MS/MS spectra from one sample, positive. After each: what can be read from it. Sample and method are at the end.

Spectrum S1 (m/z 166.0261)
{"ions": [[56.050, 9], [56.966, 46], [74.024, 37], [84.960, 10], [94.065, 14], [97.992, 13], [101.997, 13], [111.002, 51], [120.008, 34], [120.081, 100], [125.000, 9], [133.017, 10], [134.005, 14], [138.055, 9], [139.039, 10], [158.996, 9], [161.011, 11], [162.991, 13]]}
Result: Fragments with one fitting formula: 74.024 C2H4NO2+. RT = 1.3 min

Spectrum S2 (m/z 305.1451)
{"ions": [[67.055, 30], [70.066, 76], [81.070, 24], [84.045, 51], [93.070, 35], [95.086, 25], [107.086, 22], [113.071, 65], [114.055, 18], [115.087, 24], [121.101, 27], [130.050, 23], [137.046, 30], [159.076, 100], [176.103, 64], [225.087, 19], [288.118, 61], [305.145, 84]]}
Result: Likely gamma-glutamylcitrulline, NC(=O)NCCCC(NC(=O)CCC(N)C(=O)O)C(=O)O (C11H20N4O6, [M+H]+). Class: Carboxylic acids and derivatives. Confidence 0.72. RT = 1.3 min.
Possible structures for C11H20N4O6 [M+H]+ (probability): 0.72 gamma-glutamylcitrulline, NC(=O)NCCCC(NC(=O)CCC(N)C(=O)O)C(=O)O; 0.28 other
Peak formulas, by exact mass: m/z 67.055 C5H7+; m/z 70.066 C4H8N+; m/z 81.070 C6H9+; m/z 84.045 C4H6NO+; m/z 93.070 C7H9+; m/z 95.086 C7H11+; m/z 107.086 C8H11+; m/z 113.071 C5H9N2O+; m/z 114.055 C5H8NO2+; m/z 115.087 C5H11N2O+; m/z 121.101 C9H13+; m/z 130.050 C5H8NO3+ from *C(=O)CCC(N)C(=O)O; m/z 159.076 C6H11N2O3+ from *C(CCCNC(N)=O)C(=O)O; m/z 176.103 C6H14N3O3+ from *NC(CCCNC(N)=O)C(=O)O; m/z 225.087 C10H13N2O4+ (CH8N2O2 lost); m/z 305.145 precursor

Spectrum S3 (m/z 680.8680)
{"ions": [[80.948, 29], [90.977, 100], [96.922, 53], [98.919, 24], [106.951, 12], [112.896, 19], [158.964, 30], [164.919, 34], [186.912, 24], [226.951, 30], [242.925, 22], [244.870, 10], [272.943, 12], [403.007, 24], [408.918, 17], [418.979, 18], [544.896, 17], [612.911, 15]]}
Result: Reads as inorganic or metal-containing ion. Confidence 0.65. RT = 0.8 min

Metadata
Sample origin: Homo sapiens
Study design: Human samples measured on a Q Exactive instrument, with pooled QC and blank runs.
Sample metadata: method: Q Exactive
Data set: data grenoble-08-06-2020-blabla
